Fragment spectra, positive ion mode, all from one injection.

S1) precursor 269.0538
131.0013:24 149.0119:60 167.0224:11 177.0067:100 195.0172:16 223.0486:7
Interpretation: Reads as metal adduct ion. RT 0.3 min.

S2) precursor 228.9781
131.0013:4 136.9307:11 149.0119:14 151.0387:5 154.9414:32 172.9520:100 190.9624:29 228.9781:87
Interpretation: Reads as inorganic or metal-containing ion. RT 0.4 min.

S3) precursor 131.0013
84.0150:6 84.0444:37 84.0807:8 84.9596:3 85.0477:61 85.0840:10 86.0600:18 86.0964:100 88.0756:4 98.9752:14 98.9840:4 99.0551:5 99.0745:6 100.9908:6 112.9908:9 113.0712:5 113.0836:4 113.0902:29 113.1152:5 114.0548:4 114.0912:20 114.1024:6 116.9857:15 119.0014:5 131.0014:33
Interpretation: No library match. Formula: undetermined. Losses from the precursor: CH4O to 98.9752. RT 0.4 min.

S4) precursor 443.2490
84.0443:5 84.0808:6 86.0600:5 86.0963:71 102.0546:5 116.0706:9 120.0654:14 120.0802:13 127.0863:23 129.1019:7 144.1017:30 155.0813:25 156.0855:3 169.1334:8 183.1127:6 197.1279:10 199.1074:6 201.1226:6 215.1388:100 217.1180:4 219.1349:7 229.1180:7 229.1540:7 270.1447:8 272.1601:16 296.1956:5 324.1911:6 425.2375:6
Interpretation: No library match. Formula candidates: C20H35N4O7+ (100% of fragment height). Fragments with one fitting formula: 120.0802 C8H10N+, 120.0654 C4H10NO3+, 116.0706 C5H10NO2+, 86.0963 C5H12N+, 86.0600 C4H8NO+, 84.0808 C5H10N+, 84.0443 C4H6NO+. Commonly read as 86.0963 (leucine or isoleucine immonium), though other structures fit. RT 2.0 min.

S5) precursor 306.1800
84.0806:4[C5H10N+] 86.0961:4[C5H12N+] 91.0540:6[C7H7+] 110.0710:4[C5H8N3+] 112.0867:4[C5H10N3+] 113.0594:21[C6H9O2+] 114.0624:3 120.0805:3[C8H10N+] 152.1068:5[C9H14NO+] 165.1066:4 214.1334:74[C13H16N3+] 265.1608:2 306.1797:100[C16H24N3O3+ (precursor)]
Interpretation: Tentative composition C16H24N3O3+. RT 2.0 min.

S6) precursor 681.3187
84.0443:7[C4H6NO+] 86.0598:22[C4H8NO+] 86.0963:51[C5H12N+] 110.0709:8[C5H8N3+] 115.0862:9[C5H11N2O+] 116.0702:9[C5H10NO2+] 120.0806:20[C8H10N+] 127.0860:23[C6H11N2O+] 129.1019:11[C6H13N2O+] 143.0810:7[C6H11N2O2+] 155.0809:23[C7H11N2O2+] 171.0759:30[C7H11N2O3+] 173.0910:7[C7H13N2O3+] 183.1494:7[C10H19N2O+] 189.0853:6 192.0649:6[C10H10NO3+] 226.1179:8[C10H16N3O3+] 263.1048:10 263.1393:21 308.1565:11 353.1805:7 409.2203:61 455.2246:40 465.2443:21 538.2571:10[C29H36N3O7+] 552.2769:95[C27H39N5NaO6+] 568.2710:100[C27H39N5NaO7+] 663.3218:6
Interpretation: C32H46N6NaO9+; most likely C32H46N6O9 as [M+Na]+. No structure assigned. A better scan would help confirm this. RT 2.2 min.
Structure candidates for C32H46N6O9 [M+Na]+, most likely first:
  CC(NC(=O)C(N)C(C)C)C(=O)N1CCCC1C(=O)NC(Cc1ccccc1)C(=O)N1CCCC1C(=O)NC(CCC(=O)O)C(=O)O, p=0.28
  not listed, p=0.72

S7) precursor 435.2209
86.0964:11[C5H12N+] 110.0711:5[C5H8N3+] 116.0704:13[C5H10NO2+] 120.0804:3 173.1282:6[C8H17N2O2+] 215.1387:9[C10H19N2O3+] 239.0998:9[C9H16N2NaO4+] 318.1431:3 322.1368:2 336.1522:74[C14H23N3NaO5+] 435.2206:100[C19H32N4NaO6+ (precursor)]
Interpretation: C19H32N4NaO6+; most likely C19H32N4O6 as [M+Na]+. No structure assigned. RT 2.4 min.

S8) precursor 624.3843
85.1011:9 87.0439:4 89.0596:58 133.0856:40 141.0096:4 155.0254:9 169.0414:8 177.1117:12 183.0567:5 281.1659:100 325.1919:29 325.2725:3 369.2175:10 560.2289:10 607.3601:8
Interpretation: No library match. Formula candidates: C30H59NO10P+ (88% of fragment height). If C30H59NO10P+: assigned ions: 607.3601 C30H56O10P+, 325.1919 C18H30O3P+, 177.1117 C8H17O4+, 133.0856 C6H13O3+, 89.0596 C4H9O2+, 85.1011 C6H13+. RT 5.8 min.

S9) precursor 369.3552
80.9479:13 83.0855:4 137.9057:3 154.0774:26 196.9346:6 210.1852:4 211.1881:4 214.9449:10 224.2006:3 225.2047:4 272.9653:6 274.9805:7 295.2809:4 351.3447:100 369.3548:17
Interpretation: Ion formula C23H46NO2+; adduct and structure open. The selected precursor is its M+1 isotope peak. RT 7.0 min.

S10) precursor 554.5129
81.0698:4[C6H9+] 83.0856:5[C6H11+] 95.0853:5[C7H11+] 97.1008:4[C7H13+] 109.1010:3 142.1587:12[C9H20N+] 256.2628:36[C16H34NO+] 280.2624:31[C18H34NO+] 298.2729:100[C18H36NO2+] 316.2838:5[C18H38NO3+] 518.4951:3 536.5026:40[C34H66NO3+] 554.5123:7[C34H68NO4+ (precursor)]
Interpretation: C34H68NO4+; most likely C34H67NO4 as [M+H]+. No structure assigned. RT 7.5 min.

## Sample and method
Source: Homo sapiens
Mass spectrometer: Q Exactive
This injection: extract: methanol-water (1:1); clinical group: no disease reported; material: tooth powder; method: C18 reverse phase, ESI positive, Q Exactive
Dataset: phase2 1000 teeth
